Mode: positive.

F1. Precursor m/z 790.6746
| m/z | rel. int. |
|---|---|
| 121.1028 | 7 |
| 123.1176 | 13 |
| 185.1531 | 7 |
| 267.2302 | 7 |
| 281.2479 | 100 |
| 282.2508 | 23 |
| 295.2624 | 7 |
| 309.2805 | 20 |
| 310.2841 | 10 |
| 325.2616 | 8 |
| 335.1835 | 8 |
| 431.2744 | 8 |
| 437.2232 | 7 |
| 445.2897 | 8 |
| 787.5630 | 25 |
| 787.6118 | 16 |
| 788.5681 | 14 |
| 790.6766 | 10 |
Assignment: By mass alone: 123.1176 C9H15+. Eluted at 9.6 min.

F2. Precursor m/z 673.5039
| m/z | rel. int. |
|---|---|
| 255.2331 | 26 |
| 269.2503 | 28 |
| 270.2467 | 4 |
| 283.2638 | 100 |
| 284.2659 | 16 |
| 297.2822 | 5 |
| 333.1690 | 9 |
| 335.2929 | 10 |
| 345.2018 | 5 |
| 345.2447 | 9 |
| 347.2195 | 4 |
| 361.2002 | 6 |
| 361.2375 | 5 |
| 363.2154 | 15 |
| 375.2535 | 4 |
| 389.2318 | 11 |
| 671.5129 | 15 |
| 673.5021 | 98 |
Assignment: Best ion formula, uncertain: C41H69O7+. Eluted at 9.7 min.
Peaks:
- 255.2331 C16H31O2+
- 283.2638 C18H35O2+
- 333.1690 C19H25O5+
- 335.2929 C22H39O2+
- 345.2447 C22H33O3+
- 361.2002 C21H29O5+
- 361.2375 C22H33O4+
- 363.2154 C21H31O5+
- 375.2535 C23H35O4+
- 389.2318 C23H33O5+
- 673.5021 C41H69O7+ precursor

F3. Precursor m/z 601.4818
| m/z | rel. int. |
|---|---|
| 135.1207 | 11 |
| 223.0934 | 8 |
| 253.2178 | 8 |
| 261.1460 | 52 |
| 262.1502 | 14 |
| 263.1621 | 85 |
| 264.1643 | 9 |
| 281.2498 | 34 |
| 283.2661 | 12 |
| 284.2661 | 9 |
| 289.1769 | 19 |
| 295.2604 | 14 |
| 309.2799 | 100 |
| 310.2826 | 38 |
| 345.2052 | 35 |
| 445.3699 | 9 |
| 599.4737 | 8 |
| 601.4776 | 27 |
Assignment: No confident match or formula. Eluted at 9.7 min.

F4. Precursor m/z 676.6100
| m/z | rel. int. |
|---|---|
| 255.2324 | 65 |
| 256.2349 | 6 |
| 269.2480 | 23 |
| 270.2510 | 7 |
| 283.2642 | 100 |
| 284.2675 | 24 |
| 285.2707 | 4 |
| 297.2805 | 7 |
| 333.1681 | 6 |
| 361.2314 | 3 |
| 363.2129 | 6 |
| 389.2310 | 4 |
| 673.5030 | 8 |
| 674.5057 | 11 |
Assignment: Ranked ion formulas (unconfirmed): C39H82NO7+ (score 0.38, explains 60%). Eluted at 9.7 min.

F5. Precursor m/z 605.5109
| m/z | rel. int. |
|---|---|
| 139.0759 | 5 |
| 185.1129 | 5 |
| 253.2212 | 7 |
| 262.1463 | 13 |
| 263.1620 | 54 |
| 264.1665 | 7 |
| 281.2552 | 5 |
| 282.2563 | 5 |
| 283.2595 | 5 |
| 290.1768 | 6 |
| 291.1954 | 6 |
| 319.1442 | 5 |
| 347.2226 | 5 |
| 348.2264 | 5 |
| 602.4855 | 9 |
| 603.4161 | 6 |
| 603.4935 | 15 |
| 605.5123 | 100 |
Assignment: Best ion formula, uncertain: C36H70NaO5+. This ion alone may not settle the call. Eluted at 9.7 min.

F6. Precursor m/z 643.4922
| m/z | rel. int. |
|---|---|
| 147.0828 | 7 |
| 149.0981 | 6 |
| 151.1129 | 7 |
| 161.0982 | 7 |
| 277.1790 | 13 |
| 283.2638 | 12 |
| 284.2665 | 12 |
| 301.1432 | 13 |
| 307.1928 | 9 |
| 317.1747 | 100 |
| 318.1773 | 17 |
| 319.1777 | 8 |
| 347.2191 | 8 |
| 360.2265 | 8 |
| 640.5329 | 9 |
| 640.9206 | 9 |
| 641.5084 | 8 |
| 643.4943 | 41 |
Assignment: Best ion formula, uncertain: C38H68NaO6+. This ion alone may not settle the call. Eluted at 9.7 min.
Peaks:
- 283.2638 C18H35O2+
- 317.1747 C19H25O4+
- 347.2191 C19H32NaO4+
- 643.4943 C38H68NaO6+ precursor

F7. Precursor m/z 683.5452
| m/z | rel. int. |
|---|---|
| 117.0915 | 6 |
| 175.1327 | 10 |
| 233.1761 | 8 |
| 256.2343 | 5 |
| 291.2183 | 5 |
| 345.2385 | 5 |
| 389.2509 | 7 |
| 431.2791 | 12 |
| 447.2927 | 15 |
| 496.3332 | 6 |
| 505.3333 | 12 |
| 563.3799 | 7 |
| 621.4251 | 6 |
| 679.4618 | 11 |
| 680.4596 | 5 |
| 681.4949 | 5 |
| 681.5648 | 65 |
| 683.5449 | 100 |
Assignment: By mass alone: 117.0915 C6H13O2+. Eluted at 9.7 min.

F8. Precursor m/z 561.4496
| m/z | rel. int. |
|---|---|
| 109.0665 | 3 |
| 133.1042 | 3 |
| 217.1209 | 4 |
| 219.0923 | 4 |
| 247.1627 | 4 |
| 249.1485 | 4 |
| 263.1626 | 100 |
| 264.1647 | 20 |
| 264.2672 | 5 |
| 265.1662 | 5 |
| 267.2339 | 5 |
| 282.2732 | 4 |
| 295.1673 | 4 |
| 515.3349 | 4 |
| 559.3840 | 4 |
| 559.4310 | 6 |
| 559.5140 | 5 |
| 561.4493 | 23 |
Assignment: Best ion formula, uncertain: C35H61O5+. This scan alone may not settle the call. Eluted at 9.8 min.
Peaks:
- 249.1485 C15H21O3+
- 263.1626 C16H23O3+
- 561.4493 C35H61O5+ precursor

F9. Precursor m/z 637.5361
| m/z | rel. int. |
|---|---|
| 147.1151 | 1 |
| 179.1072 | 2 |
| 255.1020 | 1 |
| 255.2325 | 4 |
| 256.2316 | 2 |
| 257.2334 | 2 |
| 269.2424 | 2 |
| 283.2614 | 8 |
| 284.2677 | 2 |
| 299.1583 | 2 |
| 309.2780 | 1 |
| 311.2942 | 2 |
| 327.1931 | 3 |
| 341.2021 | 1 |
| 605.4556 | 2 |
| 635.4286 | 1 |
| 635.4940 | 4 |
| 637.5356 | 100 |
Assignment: Best ion formula, uncertain: C39H73O6+. This scan alone may not settle the call. Eluted at 9.8 min.

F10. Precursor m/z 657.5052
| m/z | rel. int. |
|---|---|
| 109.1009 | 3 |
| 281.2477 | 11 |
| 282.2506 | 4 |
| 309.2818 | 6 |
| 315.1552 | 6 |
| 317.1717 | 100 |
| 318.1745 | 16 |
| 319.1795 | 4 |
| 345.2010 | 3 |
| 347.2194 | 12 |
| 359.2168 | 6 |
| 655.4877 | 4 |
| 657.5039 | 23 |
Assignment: Best ion formula, uncertain: C36H74KO7+. This ion alone may not settle the call. Eluted at 9.8 min.
Peaks:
- 281.2477 C18H33O2+
- 315.1552 C14H28KO5+
- 317.1717 C14H30KO5+
- 657.5039 C36H74KO7+ precursor

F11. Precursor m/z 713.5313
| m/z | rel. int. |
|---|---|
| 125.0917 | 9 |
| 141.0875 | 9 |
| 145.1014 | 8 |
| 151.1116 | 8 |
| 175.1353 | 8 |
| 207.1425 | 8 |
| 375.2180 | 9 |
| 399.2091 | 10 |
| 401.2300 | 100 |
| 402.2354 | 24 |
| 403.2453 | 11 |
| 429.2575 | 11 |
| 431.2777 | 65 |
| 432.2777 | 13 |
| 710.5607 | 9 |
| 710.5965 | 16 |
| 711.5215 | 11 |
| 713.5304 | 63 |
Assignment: By mass alone: 145.1014 C11H13+. Eluted at 9.9 min.

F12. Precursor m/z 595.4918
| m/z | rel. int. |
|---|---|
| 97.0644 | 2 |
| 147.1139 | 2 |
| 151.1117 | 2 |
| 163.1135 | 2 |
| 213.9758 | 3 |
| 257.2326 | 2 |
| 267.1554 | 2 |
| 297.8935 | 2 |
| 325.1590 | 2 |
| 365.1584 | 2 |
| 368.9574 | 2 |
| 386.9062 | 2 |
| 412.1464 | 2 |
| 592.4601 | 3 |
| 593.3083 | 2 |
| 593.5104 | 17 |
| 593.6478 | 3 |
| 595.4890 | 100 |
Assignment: Best ion formula, uncertain: C34H68NaO6+. This ion alone may not settle the call. Eluted at 9.9 min.

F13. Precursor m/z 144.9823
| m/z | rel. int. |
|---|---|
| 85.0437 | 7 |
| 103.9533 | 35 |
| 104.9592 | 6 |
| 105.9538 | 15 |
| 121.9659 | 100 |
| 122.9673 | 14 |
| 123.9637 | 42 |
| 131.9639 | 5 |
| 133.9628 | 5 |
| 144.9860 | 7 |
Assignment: Likely inorganic or metal-containing ion. Eluted at 9.9 min.

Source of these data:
Sample origin: Homo sapiens
Acquired on: maXis
Run details: method: reverse phase C18, ESI positive, maXis Impact HD; material: hand skin swab; time: clinic visit; extract: methanol 100%; clinical group: transplant recipients, chronic illness; side: Left; treatment: immunosuppressant therapy after organ transplant
Title: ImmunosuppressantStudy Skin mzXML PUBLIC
